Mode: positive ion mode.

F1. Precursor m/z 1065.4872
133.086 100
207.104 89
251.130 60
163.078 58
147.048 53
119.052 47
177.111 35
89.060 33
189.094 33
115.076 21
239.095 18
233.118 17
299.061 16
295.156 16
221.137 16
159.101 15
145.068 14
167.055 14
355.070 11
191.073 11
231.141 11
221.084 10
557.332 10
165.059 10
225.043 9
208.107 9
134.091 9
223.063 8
Fragments with one fitting formula: 89.060 C4H9O2+. Formula: undetermined. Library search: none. Elutes at 9.8 min.

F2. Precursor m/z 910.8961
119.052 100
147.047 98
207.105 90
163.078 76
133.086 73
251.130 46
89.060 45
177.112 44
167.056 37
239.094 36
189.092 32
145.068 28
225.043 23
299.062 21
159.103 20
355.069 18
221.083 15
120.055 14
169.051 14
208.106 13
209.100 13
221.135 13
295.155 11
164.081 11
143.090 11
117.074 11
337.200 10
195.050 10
Fragments with one fitting formula: 133.086 C6H13O3+, 89.060 C4H9O2+. Formula: undetermined. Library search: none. Elutes at 9.8 min.

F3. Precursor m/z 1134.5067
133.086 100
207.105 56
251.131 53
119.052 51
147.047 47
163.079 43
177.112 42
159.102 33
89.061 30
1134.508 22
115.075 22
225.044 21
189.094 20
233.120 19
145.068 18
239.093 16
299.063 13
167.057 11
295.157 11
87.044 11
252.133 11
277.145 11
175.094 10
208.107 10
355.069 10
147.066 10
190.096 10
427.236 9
Fragments with one fitting formula: 159.102 C8H15O3+, 133.086 C6H13O3+, 89.061 C4H9O2+. Formula: undetermined. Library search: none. Elutes at 9.9 min.

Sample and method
Organism: Homo sapiens
Instrument: maXis
Extract: methanol 100%
Treatment: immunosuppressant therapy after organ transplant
Side: Left
Time: lab visit
Method: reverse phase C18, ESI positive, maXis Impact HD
Clinical group: transplant recipients, chronic illness
Material: face skin swab
Project: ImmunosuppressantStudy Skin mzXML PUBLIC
